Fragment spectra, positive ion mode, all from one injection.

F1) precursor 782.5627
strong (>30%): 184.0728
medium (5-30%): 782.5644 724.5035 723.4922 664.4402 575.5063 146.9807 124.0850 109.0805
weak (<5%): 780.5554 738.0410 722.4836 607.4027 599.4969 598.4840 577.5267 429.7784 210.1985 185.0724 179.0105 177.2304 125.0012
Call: Formula: undetermined. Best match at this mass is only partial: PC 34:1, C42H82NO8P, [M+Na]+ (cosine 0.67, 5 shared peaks). It comes off at 12.5 min.

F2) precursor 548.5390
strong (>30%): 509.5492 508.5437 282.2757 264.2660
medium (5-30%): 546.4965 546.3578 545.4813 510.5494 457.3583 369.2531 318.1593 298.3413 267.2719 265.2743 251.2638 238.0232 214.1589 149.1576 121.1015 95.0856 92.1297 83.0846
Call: Tentative composition C36H70NO2+. Some main peaks are unassigned, so the spectrum may be mixed. It comes off at 12.6 min.

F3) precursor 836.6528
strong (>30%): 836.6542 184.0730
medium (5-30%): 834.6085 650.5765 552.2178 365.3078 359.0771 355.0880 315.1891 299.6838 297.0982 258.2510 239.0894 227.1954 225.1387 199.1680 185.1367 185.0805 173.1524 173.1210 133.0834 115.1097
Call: Tentative composition C49H91NO7P+. It comes off at 12.4 min.

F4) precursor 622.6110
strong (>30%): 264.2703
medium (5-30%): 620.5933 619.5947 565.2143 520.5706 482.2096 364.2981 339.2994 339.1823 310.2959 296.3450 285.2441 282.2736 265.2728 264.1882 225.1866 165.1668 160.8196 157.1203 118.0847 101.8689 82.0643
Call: Composition C40H80NO3+; not identified further. This scan alone may not settle the call. It comes off at 11.7 min.

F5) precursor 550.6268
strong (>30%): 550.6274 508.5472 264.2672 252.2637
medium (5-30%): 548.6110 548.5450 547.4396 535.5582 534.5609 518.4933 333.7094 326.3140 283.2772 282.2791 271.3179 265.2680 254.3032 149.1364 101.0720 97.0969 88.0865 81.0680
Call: Tentative composition C38H80N+. This scan alone may not settle the call. Some main peaks are unassigned, so the spectrum may be mixed. It comes off at 12.4 min.

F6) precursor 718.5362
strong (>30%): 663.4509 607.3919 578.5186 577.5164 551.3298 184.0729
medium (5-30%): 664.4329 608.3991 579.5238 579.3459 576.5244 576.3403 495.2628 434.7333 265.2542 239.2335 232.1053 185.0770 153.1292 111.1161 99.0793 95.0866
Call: Composition C39H77NO8P+; not identified further. It comes off at 12.1 min.

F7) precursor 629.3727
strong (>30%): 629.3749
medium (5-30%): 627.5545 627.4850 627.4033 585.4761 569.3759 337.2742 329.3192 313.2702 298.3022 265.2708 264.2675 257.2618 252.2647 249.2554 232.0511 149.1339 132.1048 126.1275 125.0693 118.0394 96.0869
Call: Tentative composition C38H55NaO4P+. Another ion of the same compound would help confirm this. It comes off at 12.4 min.

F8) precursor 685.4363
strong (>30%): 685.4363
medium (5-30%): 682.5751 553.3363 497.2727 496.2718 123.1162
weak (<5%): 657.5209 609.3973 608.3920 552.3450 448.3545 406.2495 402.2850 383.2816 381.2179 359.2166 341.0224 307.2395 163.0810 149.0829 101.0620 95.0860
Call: Composition C42H63NaO4P+; not identified further. Another ion of the same compound would help confirm this. It comes off at 12.3 min.

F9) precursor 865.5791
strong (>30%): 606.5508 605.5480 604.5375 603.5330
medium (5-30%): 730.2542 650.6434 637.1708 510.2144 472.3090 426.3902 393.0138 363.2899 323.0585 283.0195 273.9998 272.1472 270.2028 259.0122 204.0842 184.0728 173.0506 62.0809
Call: Tentative composition C45H86O13P+. It comes off at 13.3 min.

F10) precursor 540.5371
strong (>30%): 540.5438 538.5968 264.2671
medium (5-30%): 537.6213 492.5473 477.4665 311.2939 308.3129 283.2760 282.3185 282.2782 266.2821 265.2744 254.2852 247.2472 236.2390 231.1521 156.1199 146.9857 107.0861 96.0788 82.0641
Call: Small ions: 107.0861 C8H11+. Formula: undetermined. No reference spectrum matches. It comes off at 13.1 min.

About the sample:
Study organism: Homo sapiens
Acquired on: maXis
Material: fermented food
Food sample: FF6
Study: CF Sputum vs. Food
Accession: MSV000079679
